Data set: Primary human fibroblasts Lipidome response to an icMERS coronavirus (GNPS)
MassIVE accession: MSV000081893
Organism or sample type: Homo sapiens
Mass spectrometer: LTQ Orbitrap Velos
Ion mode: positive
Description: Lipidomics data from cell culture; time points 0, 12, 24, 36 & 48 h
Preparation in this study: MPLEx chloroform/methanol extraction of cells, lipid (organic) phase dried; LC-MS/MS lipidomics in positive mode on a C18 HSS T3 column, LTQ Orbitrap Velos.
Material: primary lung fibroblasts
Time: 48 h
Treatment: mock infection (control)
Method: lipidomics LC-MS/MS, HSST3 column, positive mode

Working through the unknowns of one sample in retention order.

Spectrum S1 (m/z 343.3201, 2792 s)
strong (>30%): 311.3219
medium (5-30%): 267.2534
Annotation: Best ion formula, uncertain: C21H43O3+. Some main peaks are unassigned, so the spectrum may be mixed.

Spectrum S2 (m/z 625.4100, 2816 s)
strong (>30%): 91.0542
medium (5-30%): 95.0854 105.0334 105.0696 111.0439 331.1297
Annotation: Small ions: 105.0696 C8H9+, 95.0854 C7H11+, 91.0542 C7H7+. Commonly read as 91.0542 (benzyl or tropylium), though other structures fit. Candidate ion formulas, none certain: C38H57O7+, score 0.16.

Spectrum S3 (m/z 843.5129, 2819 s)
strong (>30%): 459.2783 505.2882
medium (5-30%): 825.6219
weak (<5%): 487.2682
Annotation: C46H77NaO10P+; most likely C46H77O10P as [M+Na]+. No structure assigned. Likely class: Glycerophospholipids. This scan alone may not settle the call. (p = 0.91)

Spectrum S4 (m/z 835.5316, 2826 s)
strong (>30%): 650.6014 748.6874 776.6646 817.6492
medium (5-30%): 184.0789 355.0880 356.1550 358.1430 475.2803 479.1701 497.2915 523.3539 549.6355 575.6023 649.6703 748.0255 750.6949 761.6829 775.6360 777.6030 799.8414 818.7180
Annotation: Best ion formula, uncertain: C43H80O13P+. Another ion of the same compound would help confirm this. Some main peaks are unassigned, so the spectrum may be mixed.

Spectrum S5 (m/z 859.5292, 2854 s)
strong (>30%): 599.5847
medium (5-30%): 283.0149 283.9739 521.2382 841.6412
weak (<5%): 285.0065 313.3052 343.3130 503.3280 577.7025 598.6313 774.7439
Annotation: Best ion formula, uncertain: C43H81NaO13P+.

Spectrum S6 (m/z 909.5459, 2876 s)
strong (>30%): 283.0180 339.2883 [C21H39O3+] 367.2612 649.5129
medium (5-30%): 227.1993 [C14H27O2+] 255.2297 [C16H31O2+] 269.2254 [C20H29+] 284.0216 285.0220 293.2263 [C22H29+] 311.2358 627.5230 667.5220 909.5396 [C49H82O13P+ (precursor)]
weak (<5%): 95.0854 [C7H11+] 265.0084 [C8H10O8P+] 393.2977 [C24H41O4+]
Annotation: Best ion formula, uncertain: C49H82O13P+. (p = 0.62)

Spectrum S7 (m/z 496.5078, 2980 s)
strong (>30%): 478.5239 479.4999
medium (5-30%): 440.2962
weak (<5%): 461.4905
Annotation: Best ion formula, uncertain: C32H66NO2+. Some main peaks are unassigned, so the spectrum may be mixed.

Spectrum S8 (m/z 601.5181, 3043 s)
strong (>30%): 93.0698 [C7H9+] 95.0854 [C7H11+] 107.0854 [C8H11+] 109.1010 [C8H13+] 121.1010 [C9H13+] 123.1166 [C9H15+] 313.2730 [C19H37O3+]
medium (5-30%): 91.0541 [C7H7+] 97.1011 [C7H13+] 105.0698 [C8H9+] 119.0853 [C9H11+] 131.0854 [C10H11+] 133.1008 [C10H13+] 135.1164 [C10H15+] 145.1009 [C11H13+] 149.1321 [C11H17+] 159.1161 [C12H15+] 163.1477 [C12H19+] 296.3304 297.3341 341.3031 [C21H41O3+] 601.5136 [C39H69O4+ (precursor)]
Annotation: Best ion formula, uncertain: C39H69O4+.

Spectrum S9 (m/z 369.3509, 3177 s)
strong (>30%): 95.0854 [C7H11+] 102.0912 109.1011 [C8H13+] 135.1165 [C10H15+] 147.1164 [C11H15+] 149.1320 [C11H17+] 161.1323 [C12H17+] 175.1475 [C13H19+ loss of C14H26] 215.1786 [C16H23+ loss of C11H22] 243.2103 [C18H27+ loss of C9H18] 257.2255 [C19H29+ loss of C8H16] 259.2415 [C19H31+ loss of C8H14] 311.2937
medium (5-30%): 163.1481 [C12H19+] 189.1635 [C14H21+ loss of C13H24] 203.1787 [C15H23+ loss of C12H22] 229.1946 [C17H25+ loss of C10H20] 233.2259 [C17H29+ loss of C10H16] 273.2574 [C20H33+ loss of C7H12] 287.2722 [C21H35+ loss of C6H10] 312.2972
Annotation: Composition C27H45+; not identified further. Likely class: Steroids and steroid derivatives. (p = 0.99)

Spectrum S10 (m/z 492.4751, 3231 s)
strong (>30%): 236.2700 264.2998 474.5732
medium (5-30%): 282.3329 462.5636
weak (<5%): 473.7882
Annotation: Composition C32H62NO2+; not identified further. This scan alone may not settle the call. Some main peaks are unassigned, so the spectrum may be mixed.

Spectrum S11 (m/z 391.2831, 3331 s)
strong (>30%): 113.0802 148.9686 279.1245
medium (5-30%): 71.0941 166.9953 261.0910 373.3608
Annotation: Best ion formula, uncertain: C24H39O4+. This scan alone may not settle the call.

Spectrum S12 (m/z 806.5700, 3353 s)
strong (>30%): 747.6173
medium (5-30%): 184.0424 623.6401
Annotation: Best ion formula, uncertain: C46H81NO8P+. Some main peaks are unassigned, so the spectrum may be mixed.

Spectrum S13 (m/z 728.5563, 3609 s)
strong (>30%): 390.3700 [C26H48NO+] 392.3380
medium (5-30%): 337.3347 339.3245 [C22H43O2+] 364.3441 587.6517 710.6990
Annotation: C41H79NO7P+; most likely C41H78NO7P as [M+H]+. No structure assigned. Likely class: Glycerophospholipids. This scan alone may not settle the call. (p = 0.93)

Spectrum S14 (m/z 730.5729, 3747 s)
strong (>30%): 392.3203 393.3017
medium (5-30%): 339.3268 [C22H43O2+] 340.3133 712.6782 713.7037
weak (<5%): 184.0610 [C8H10NO4+]
Annotation: Composition C41H81NO7P+; not identified further. Likely class: Glycerophospholipids. This scan alone may not settle the call. (p = 0.93)

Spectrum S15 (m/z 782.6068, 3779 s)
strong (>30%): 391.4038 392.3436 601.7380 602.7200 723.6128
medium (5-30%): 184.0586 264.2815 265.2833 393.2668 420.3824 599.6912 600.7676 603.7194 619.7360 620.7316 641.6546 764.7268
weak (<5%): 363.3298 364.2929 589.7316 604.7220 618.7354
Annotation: Best ion formula, uncertain: C45H85NO7P+. This scan alone may not settle the call. Some main peaks are unassigned, so the spectrum may be mixed.

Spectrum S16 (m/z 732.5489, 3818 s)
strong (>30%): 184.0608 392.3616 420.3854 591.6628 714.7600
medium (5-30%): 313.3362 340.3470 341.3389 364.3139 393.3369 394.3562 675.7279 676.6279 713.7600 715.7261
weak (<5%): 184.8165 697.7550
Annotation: Candidate ion formulas, none certain: C40H79NO8P+, score 0.40.

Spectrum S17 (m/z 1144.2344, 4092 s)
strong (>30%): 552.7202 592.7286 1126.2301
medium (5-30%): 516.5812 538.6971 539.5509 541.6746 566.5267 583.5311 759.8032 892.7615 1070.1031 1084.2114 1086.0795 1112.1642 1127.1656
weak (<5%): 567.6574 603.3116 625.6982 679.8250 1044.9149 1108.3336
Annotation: Neutral losses: H2O to 1126.2301, C2H4O2 to 1084.2114.

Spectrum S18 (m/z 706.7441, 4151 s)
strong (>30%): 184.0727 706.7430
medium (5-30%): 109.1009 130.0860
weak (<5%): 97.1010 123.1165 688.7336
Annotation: Small ions: 123.1165 C9H15+, 109.1009 C8H13+.

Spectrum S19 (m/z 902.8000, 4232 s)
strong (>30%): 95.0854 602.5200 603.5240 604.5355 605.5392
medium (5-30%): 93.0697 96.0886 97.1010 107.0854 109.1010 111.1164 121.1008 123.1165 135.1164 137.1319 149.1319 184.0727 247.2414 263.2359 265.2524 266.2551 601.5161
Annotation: Small ions: 149.1319 C11H17+, 137.1319 C10H17+, 135.1164 C10H15+, 123.1165 C9H15+, 121.1008 C9H13+, 111.1164 C8H15+, 109.1010 C8H13+, 107.0854 C8H11+, 97.1010 C7H13+, 95.0854 C7H11+, 93.0697 C7H9+.

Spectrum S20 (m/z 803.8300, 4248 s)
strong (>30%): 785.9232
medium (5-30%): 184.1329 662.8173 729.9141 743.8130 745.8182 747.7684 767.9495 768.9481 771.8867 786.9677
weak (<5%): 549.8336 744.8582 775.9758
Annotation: Neutral losses: C4H8 to 747.7684, C2H4O2 to 743.8130.

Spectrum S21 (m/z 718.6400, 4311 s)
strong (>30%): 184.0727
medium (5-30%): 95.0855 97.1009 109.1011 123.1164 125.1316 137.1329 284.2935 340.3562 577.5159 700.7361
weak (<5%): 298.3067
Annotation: Small ions: 137.1329 C10H17+, 125.1316 C9H17+, 123.1164 C9H15+, 109.1011 C8H13+, 97.1009 C7H13+, 95.0855 C7H11+.

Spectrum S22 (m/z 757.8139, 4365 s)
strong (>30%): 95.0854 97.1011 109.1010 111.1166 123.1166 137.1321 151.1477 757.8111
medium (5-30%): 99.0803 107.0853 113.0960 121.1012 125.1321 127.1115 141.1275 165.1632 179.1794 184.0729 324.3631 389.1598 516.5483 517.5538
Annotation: Small ions: 165.1632 C12H21+, 151.1477 C11H19+, 137.1321 C10H17+, 125.1321 C9H17+, 123.1166 C9H15+, 121.1012 C9H13+, 111.1166 C8H15+, 109.1010 C8H13+, 107.0853 C8H11+, 97.1011 C7H13+, 95.0854 C7H11+. Candidate ion formulas, none certain: C53H105O+, score 0.40.
